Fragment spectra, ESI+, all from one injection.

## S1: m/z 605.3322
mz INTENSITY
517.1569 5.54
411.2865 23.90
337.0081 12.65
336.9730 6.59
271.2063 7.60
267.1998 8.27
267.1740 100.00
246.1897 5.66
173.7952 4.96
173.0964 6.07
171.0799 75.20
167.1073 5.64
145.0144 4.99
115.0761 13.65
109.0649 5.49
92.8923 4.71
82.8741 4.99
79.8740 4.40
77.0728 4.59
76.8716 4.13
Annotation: Ion formula C33H49O10+; adduct and structure open. Class: Steroids and steroid derivatives. This scan alone may not settle the call. RT 380 s.
Annotated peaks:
  m/z 271.2063 C19H27O+
  m/z 267.1740 C19H23O+
  m/z 173.0964 C12H13O+
  m/z 171.0799 C12H11O+
  m/z 167.1073 C10H15O2+
  m/z 115.0761 C6H11O2+
  m/z 109.0649 C7H9O+

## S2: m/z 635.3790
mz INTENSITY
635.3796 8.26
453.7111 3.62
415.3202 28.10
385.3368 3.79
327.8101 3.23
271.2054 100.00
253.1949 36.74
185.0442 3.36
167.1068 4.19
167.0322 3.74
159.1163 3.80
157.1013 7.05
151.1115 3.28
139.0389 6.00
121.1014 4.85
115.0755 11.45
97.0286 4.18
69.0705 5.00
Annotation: Tentative composition C35H55O10+. RT 381 s.
Annotated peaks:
  m/z 635.3796 C35H55O10+ precursor
  m/z 415.3202 C27H43O3+
  m/z 271.2054 C19H27O+
  m/z 253.1949 C19H25+
  m/z 167.1068 C10H15O2+
  m/z 157.1013 C12H13+
  m/z 139.0389 C7H7O3+
  m/z 121.1014 C9H13+
  m/z 115.0755 C6H11O2+
  m/z 97.0286 C5H5O2+
  m/z 69.0705 C5H9+

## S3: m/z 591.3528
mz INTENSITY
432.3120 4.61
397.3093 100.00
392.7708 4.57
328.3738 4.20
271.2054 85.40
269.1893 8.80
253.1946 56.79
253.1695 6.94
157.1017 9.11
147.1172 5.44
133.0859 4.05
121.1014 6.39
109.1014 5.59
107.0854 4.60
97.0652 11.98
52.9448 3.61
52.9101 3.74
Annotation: Tentative composition C33H51O9+. RT 381 s.
Annotated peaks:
  m/z 397.3093 C27H41O2+ loss of C6H10O7
  m/z 271.2054 C19H27O+
  m/z 269.1893 C19H25O+
  m/z 253.1946 C19H25+
  m/z 157.1017 C12H13+
  m/z 147.1172 C11H15+
  m/z 121.1014 C9H13+
  m/z 109.1014 C8H13+
  m/z 107.0854 C8H11+
  m/z 97.0652 C6H9O+

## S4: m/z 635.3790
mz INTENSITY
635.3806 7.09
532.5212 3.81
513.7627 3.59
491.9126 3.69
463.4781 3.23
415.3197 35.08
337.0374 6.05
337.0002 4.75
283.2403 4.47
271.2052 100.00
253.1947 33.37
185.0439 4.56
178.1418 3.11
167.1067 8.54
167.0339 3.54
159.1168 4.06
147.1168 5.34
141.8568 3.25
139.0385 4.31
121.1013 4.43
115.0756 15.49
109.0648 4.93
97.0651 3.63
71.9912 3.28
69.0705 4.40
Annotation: Tentative composition C35H55O10+. RT 382 s.
Annotated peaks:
  m/z 635.3806 C35H55O10+ precursor
  m/z 415.3197 C27H43O3+
  m/z 271.2052 C19H27O+
  m/z 253.1947 C19H25+
  m/z 185.0439 C8H9O5+
  m/z 167.1067 C10H15O2+
  m/z 159.1168 C12H15+
  m/z 147.1168 C11H15+
  m/z 139.0385 C7H7O3+
  m/z 121.1013 C9H13+
  m/z 115.0756 C6H11O2+
  m/z 109.0648 C7H9O+
  m/z 69.0705 C5H9+

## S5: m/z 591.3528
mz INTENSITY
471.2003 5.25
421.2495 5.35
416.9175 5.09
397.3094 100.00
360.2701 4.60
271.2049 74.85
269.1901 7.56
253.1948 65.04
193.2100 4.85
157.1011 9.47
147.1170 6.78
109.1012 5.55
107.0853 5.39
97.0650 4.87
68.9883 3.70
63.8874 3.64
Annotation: Tentative composition C33H51O9+. RT 382 s.
Annotated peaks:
  m/z 397.3094 C27H41O2+ loss of C6H10O7
  m/z 271.2049 C19H27O+
  m/z 269.1901 C19H25O+
  m/z 253.1948 C19H25+
  m/z 157.1011 C12H13+
  m/z 147.1170 C11H15+
  m/z 109.1012 C8H13+
  m/z 107.0853 C8H11+
  m/z 97.0650 C6H9O+

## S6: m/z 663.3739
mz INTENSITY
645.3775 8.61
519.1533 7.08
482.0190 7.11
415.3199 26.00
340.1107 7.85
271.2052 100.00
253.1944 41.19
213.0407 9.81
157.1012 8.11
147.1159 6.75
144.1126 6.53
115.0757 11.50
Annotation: Likely formula C36H54O11 ([M+H]+, ion C36H55O11+). RT 388 s.
Structure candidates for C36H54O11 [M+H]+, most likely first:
  CC1CCC2(OC1)OC1CC3C4CC=C5CC(OC6OC(COC(=O)CC(=O)O)C(O)C(O)C6O)CCC5(C)C4CCC3(C)C1C2C (in silico) (16%)
  none of these (84%)
Annotated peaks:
  m/z 415.3199 C27H43O3+
  m/z 271.2052 C19H27O+
  m/z 253.1944 C19H25+
  m/z 157.1012 C12H13+
  m/z 115.0757 C6H11O2+

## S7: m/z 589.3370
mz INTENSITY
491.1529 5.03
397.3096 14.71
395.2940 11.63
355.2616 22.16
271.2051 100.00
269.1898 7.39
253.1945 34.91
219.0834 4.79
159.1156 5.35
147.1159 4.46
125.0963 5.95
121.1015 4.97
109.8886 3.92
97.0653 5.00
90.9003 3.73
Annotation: Tentative composition C33H49O9+. RT 389 s.
Annotated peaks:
  m/z 397.3096 C27H41O2+ loss of C6H8O7
  m/z 395.2940 C27H39O2+ loss of C6H10O7
  m/z 271.2051 C19H27O+
  m/z 269.1898 C19H25O+
  m/z 253.1945 C19H25+
  m/z 125.0963 C8H13O+
  m/z 121.1015 C9H13+
  m/z 97.0653 C6H9O+

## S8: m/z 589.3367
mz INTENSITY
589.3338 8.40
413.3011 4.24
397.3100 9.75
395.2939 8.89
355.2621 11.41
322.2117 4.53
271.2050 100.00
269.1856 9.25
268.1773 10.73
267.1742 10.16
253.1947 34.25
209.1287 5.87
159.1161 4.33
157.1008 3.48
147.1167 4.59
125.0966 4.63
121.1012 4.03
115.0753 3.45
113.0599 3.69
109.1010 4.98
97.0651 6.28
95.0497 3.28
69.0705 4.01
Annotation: Tentative composition C33H49O9+. RT 390 s.
Annotated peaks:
  m/z 589.3338 C33H49O9+ precursor
  m/z 397.3100 C27H41O2+ loss of C6H8O7
  m/z 395.2939 C27H39O2+ loss of C6H10O7
  m/z 355.2621 C24H35O2+
  m/z 271.2050 C19H27O+
  m/z 267.1742 C19H23O+
  m/z 253.1947 C19H25+
  m/z 159.1161 C12H15+
  m/z 147.1167 C11H15+
  m/z 125.0966 C8H13O+
  m/z 121.1012 C9H13+
  m/z 109.1010 C8H13+
  m/z 97.0651 C6H9O+
  m/z 69.0705 C5H9+

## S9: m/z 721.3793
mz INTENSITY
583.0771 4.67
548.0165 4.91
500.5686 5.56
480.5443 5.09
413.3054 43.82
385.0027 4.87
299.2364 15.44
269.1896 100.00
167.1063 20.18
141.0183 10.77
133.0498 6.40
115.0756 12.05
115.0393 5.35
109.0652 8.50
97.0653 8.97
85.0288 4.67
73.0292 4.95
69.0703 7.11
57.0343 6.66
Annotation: Tentative composition C38H57O13+. This ion alone may not settle the call. RT 390 s.
Annotated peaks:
  m/z 413.3054 C27H41O3+
  m/z 385.0027 C14H9O13+
  m/z 299.2364 C21H31O+
  m/z 269.1896 C19H25O+
  m/z 167.1063 C10H15O2+
  m/z 141.0183 C6H5O4+
  m/z 133.0498 C5H9O4+
  m/z 115.0756 C6H11O2+
  m/z 115.0393 C5H7O3+
  m/z 109.0652 C7H9O+
  m/z 97.0653 C6H9O+
  m/z 85.0288 C4H5O2+
  m/z 73.0292 C3H5O2+
  m/z 69.0703 C5H9+
  m/z 57.0343 C3H5O+

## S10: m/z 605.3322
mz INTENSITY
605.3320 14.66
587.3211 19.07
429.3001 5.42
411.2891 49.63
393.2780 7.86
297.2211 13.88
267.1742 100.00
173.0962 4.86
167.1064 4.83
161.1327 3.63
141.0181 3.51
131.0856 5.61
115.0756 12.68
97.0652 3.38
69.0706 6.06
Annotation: Likely formula C33H48O10 ([M+H]+, ion C33H49O10+). Class: Steroids and steroid derivatives. RT 391 s.
Annotated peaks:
  m/z 605.3320 C33H49O10+ precursor
  m/z 587.3211 C33H47O9+ loss of H2O
  m/z 429.3001 C27H41O4+ loss of C6H8O6
  m/z 411.2891 C27H39O3+ loss of C6H10O7
  m/z 393.2780 C27H37O2+
  m/z 297.2211 C21H29O+
  m/z 267.1742 C19H23O+
  m/z 173.0962 C12H13O+
  m/z 167.1064 C10H15O2+
  m/z 131.0856 C10H11+
  m/z 115.0756 C6H11O2+
  m/z 69.0706 C5H9+

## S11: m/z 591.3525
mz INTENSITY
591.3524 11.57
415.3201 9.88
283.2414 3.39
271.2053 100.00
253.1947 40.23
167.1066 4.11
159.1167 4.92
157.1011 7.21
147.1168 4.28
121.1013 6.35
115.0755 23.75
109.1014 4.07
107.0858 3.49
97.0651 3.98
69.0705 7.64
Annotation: Likely formula C33H50O9 ([M+H]+, ion C33H51O9+). RT 391 s.
Structure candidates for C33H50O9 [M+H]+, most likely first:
  CC1CCC2(OC1)OC1CC3C4CC=C5CC(OC(=O)C(O)C(O)C(O)C(O)C=O)CCC5(C)C4CCC3(C)C1C2C (20%)
  CC1CCC2(OC1)OC1CC3C4CC=C5CC(OC6OC(C(=O)O)C(O)C(O)C6O)CCC5(C)C4CCC3(C)C1C2C (in silico) (14%)
  none of these (66%)
Annotated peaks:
  m/z 591.3524 C33H51O9+ precursor
  m/z 415.3201 C27H43O3+ loss of C6H8O6
  m/z 271.2053 C19H27O+
  m/z 253.1947 C19H25+
  m/z 167.1066 C10H15O2+
  m/z 159.1167 C12H15+
  m/z 157.1011 C12H13+
  m/z 147.1168 C11H15+
  m/z 121.1013 C9H13+
  m/z 115.0755 C6H11O2+
  m/z 109.1014 C8H13+
  m/z 69.0705 C5H9+

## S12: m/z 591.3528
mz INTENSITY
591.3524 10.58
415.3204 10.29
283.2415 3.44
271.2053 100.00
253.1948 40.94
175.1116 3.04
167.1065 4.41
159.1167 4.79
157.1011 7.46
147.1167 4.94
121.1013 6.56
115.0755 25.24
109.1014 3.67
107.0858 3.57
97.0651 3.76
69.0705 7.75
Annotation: Likely formula C33H50O9 ([M+H]+, ion C33H51O9+). RT 392 s.
Structure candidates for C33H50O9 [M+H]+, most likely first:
  CC1CCC2(OC1)OC1CC3C4CC=C5CC(OC(=O)C(O)C(O)C(O)C(O)C=O)CCC5(C)C4CCC3(C)C1C2C (20%)
  CC1CCC2(OC1)OC1CC3C4CC=C5CC(OC6OC(C(=O)O)C(O)C(O)C6O)CCC5(C)C4CCC3(C)C1C2C (in silico) (14%)
  none of these (66%)
Annotated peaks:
  m/z 591.3524 C33H51O9+ precursor
  m/z 415.3204 C27H43O3+ loss of C6H8O6
  m/z 271.2053 C19H27O+
  m/z 253.1948 C19H25+
  m/z 167.1065 C10H15O2+
  m/z 159.1167 C12H15+
  m/z 157.1011 C12H13+
  m/z 147.1167 C11H15+
  m/z 121.1013 C9H13+
  m/z 115.0755 C6H11O2+
  m/z 69.0705 C5H9+

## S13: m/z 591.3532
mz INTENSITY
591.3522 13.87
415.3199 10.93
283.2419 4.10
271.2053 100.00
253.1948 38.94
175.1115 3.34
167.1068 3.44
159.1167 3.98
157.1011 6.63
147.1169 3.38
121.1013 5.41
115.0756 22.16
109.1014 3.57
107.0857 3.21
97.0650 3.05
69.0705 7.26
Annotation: Likely formula C33H50O9 ([M+H]+, ion C33H51O9+). RT 393 s.
Structure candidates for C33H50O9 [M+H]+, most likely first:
  CC1CCC2(OC1)OC1CC3C4CC=C5CC(OC(=O)C(O)C(O)C(O)C(O)C=O)CCC5(C)C4CCC3(C)C1C2C (20%)
  CC1CCC2(OC1)OC1CC3C4CC=C5CC(OC6OC(C(=O)O)C(O)C(O)C6O)CCC5(C)C4CCC3(C)C1C2C (in silico) (14%)
  none of these (66%)
Annotated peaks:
  m/z 591.3522 C33H51O9+ precursor
  m/z 415.3199 C27H43O3+ loss of C6H8O6
  m/z 283.2419 C21H31+
  m/z 271.2053 C19H27O+
  m/z 253.1948 C19H25+
  m/z 157.1011 C12H13+
  m/z 121.1013 C9H13+
  m/z 115.0756 C6H11O2+
  m/z 69.0705 C5H9+

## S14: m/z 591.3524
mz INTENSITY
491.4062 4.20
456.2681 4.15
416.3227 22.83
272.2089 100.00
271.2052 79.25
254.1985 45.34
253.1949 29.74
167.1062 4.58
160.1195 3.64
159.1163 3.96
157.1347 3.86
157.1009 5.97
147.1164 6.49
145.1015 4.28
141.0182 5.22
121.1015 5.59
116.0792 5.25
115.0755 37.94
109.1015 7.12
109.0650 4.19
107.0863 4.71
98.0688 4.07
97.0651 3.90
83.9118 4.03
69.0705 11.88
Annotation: Ion formula C33H51O9+; adduct and structure open. This scan alone may not settle the call. Much of the strong signal is not assigned to this ion. RT 394 s.

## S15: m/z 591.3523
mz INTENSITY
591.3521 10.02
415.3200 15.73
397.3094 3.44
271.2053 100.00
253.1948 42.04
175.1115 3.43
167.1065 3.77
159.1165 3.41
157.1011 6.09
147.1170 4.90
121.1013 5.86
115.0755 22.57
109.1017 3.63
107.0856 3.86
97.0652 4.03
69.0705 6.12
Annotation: Likely formula C33H50O9 ([M+H]+, ion C33H51O9+). RT 395 s.
Structure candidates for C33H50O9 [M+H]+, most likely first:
  CC1CCC2(OC1)OC1CC3C4CC=C5CC(OC(=O)C(O)C(O)C(O)C(O)C=O)CCC5(C)C4CCC3(C)C1C2C (20%)
  CC1CCC2(OC1)OC1CC3C4CC=C5CC(OC6OC(C(=O)O)C(O)C(O)C6O)CCC5(C)C4CCC3(C)C1C2C (in silico) (14%)
  none of these (66%)
Annotated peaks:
  m/z 591.3521 C33H51O9+ precursor
  m/z 415.3200 C27H43O3+ loss of C6H8O6
  m/z 271.2053 C19H27O+
  m/z 253.1948 C19H25+
  m/z 157.1011 C12H13+
  m/z 147.1170 C11H15+
  m/z 121.1013 C9H13+
  m/z 115.0755 C6H11O2+
  m/z 97.0652 C6H9O+
  m/z 69.0705 C5H9+

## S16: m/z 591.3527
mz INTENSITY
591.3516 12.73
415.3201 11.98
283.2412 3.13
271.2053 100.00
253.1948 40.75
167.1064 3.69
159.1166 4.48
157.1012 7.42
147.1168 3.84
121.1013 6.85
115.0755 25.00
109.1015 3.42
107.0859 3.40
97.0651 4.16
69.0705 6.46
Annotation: Likely formula C33H50O9 ([M+H]+, ion C33H51O9+). RT 396 s.
Structure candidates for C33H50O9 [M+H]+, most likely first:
  CC1CCC2(OC1)OC1CC3C4CC=C5CC(OC(=O)C(O)C(O)C(O)C(O)C=O)CCC5(C)C4CCC3(C)C1C2C (20%)
  CC1CCC2(OC1)OC1CC3C4CC=C5CC(OC6OC(C(=O)O)C(O)C(O)C6O)CCC5(C)C4CCC3(C)C1C2C (in silico) (14%)
  none of these (66%)
Annotated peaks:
  m/z 591.3516 C33H51O9+ precursor
  m/z 415.3201 C27H43O3+ loss of C6H8O6
  m/z 271.2053 C19H27O+
  m/z 253.1948 C19H25+
  m/z 159.1166 C12H15+
  m/z 157.1012 C12H13+
  m/z 121.1013 C9H13+
  m/z 115.0755 C6H11O2+
  m/z 97.0651 C6H9O+
  m/z 69.0705 C5H9+

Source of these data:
Sample origin: Campyloneurum phyllitidis
MS platform: Orbitrap Fusion
Study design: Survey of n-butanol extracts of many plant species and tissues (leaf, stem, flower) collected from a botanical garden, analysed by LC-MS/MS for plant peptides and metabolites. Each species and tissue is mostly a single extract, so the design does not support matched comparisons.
Setting: botanical garden, adult live plants
Material: stem
Project: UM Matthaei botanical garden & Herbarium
Keywords: Plant peptides
